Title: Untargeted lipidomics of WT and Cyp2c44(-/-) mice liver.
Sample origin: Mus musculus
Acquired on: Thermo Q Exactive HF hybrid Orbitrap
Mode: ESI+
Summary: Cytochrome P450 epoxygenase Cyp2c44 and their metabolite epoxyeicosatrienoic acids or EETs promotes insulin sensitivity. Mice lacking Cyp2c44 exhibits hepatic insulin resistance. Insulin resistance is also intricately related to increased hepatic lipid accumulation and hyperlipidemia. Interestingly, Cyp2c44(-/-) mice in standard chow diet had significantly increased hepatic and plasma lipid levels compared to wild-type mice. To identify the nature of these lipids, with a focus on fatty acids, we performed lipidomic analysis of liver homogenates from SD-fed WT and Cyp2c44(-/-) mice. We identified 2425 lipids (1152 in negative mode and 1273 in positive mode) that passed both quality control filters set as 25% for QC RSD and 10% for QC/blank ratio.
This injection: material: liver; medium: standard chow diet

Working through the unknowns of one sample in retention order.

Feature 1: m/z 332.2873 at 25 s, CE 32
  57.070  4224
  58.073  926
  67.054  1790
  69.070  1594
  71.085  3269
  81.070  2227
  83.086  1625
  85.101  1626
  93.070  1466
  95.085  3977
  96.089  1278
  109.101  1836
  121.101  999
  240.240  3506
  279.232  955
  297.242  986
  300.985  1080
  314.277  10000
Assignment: Ion formula probably C19H39O4+. The selected precursor is its M+1 isotope peak. The spectrum may be mixed.

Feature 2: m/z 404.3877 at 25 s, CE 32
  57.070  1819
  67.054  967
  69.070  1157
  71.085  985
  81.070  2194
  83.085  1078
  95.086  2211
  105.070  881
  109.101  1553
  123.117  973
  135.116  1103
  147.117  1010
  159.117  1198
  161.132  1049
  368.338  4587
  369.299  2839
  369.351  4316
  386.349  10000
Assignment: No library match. Formula: undetermined. Mass differences fit H2O + NH3 to 369.351. Small ions: 161.132 C12H17+, 159.117 C12H15+, 147.117 C11H15+, 135.116 C10H15+, 109.101 C8H13+, 105.070 C8H9+, 95.086 C7H11+, 83.085 C6H11+, 81.070 C6H9+, 71.085 C5H11+, 69.070 C5H9+, 67.054 C5H7+, 57.070 C4H9+. The spectrum may be mixed.

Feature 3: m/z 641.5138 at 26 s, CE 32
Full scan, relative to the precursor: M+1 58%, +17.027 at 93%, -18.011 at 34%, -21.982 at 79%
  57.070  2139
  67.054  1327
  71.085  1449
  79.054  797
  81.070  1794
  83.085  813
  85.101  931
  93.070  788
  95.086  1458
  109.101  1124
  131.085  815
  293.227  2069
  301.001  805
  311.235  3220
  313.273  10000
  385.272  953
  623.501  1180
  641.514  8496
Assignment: C41H69O5+; most likely C41H68O5 as [M+H]+. No structure assigned.
Peaks: 641.514: precursor | 623.501: C41H67O4+ (H2O lost) | 385.272: C25H37O3+ | 313.273: C19H37O3+ | 311.235: C22H31O+ | 293.227: C22H29+ | 131.085: C10H11+ | 109.101: C8H13+ | 95.086: C7H11+ | 93.070: C7H9+ | 85.101: C6H13+ | 83.085: C6H11+ | 81.070: C6H9+ | 79.054: C6H7+ | 71.085: C5H11+ | 67.054: C5H7+ | 57.070: C4H9+
